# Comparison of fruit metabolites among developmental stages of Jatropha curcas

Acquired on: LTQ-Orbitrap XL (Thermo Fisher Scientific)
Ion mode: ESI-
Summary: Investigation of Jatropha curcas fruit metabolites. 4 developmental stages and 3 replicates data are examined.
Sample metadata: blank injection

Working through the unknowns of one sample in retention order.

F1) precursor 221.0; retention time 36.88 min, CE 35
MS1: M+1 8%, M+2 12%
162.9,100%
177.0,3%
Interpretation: Ion formula C8H5Cl2O3-; adduct and structure open. What was isolated is the M+2 isotope of that ion.

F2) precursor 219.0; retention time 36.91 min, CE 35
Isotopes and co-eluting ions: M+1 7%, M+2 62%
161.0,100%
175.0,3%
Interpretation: [M-H]- of C8H6Cl2O3; best candidate, uncertain: 2,4-Dichlorophenoxyacetic acid, O=C(O)COc1ccc(Cl)cc1Cl.

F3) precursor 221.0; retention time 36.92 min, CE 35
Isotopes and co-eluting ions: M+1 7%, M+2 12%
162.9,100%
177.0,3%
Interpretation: Ion formula C8H5Cl2O3-; adduct and structure open. What was isolated is the M+2 isotope of that ion.

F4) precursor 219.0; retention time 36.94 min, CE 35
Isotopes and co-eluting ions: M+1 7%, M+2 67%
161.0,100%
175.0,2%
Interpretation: Tentative composition C8H5Cl2O3-. This scan alone may not settle the call.

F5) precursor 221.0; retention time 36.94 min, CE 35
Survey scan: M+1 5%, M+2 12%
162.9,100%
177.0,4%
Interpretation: Tentative composition C8H5Cl2O3-. What was isolated is the M+2 isotope of that ion.

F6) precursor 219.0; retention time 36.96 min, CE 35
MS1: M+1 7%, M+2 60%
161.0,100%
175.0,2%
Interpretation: Ion formula C8H5Cl2O3-; adduct and structure open. This scan alone may not settle the call.

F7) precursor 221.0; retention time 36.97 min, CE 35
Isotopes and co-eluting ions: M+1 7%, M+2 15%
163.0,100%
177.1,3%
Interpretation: Ion formula C8H5Cl2O3-; adduct and structure open. What was isolated is the M+2 isotope of that ion.

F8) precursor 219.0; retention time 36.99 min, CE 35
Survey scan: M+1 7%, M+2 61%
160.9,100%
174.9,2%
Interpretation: Ion formula C8H5Cl2O3-; adduct and structure open. This scan alone may not settle the call.

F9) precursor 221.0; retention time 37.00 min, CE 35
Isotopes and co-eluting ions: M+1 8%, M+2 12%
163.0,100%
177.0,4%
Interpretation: Tentative composition C8H5Cl2O3-. What was isolated is the M+2 isotope of that ion.

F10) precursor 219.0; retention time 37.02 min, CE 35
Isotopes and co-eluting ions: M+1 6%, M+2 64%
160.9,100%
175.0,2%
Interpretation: Tentative composition C8H5Cl2O3-.

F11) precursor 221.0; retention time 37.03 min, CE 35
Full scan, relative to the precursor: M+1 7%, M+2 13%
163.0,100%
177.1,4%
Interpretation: Ion formula C8H5Cl2O3-; adduct and structure open. What was isolated is the M+2 isotope of that ion.

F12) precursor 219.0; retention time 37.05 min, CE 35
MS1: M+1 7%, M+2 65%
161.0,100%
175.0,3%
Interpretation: Ion formula C8H5Cl2O3-; adduct and structure open.

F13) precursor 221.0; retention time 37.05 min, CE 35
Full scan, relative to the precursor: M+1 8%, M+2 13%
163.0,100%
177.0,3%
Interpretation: Ion formula C8H5Cl2O3-; adduct and structure open. What was isolated is the M+2 isotope of that ion.

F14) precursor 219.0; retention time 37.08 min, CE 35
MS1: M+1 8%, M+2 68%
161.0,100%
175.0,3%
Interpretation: Ion formula C8H5Cl2O3-; adduct and structure open. This scan alone may not settle the call.

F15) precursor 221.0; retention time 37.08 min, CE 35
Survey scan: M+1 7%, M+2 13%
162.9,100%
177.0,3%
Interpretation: Ion formula C8H5Cl2O3-; adduct and structure open. What was isolated is the M+2 isotope of that ion.

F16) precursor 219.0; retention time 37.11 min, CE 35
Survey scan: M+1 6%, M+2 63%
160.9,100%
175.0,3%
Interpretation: Tentative composition C8H5Cl2O3-. This scan alone may not settle the call.

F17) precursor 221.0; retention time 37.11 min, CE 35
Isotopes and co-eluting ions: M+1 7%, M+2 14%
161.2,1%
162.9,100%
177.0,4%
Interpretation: Ion formula C8H5Cl2O3-; adduct and structure open. What was isolated is the M+2 isotope of that ion.

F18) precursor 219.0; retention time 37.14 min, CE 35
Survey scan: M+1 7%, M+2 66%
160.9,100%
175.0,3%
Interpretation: Tentative composition C8H5Cl2O3-. This scan alone may not settle the call.

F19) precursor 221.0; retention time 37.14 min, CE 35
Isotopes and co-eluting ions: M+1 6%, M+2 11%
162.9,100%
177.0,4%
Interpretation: Ion formula C8H5Cl2O3-; adduct and structure open. What was isolated is the M+2 isotope of that ion.

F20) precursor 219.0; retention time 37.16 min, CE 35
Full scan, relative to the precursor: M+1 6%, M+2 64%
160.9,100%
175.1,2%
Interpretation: Ion formula C8H5Cl2O3-; adduct and structure open. This scan alone may not settle the call.

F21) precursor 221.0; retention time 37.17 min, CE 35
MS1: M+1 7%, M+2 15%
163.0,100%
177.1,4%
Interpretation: Ion formula C8H5Cl2O3-; adduct and structure open. What was isolated is the M+2 isotope of that ion.

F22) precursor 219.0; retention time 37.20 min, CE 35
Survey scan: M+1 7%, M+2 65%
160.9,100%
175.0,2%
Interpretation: Ion formula C8H5Cl2O3-; adduct and structure open. This scan alone may not settle the call.
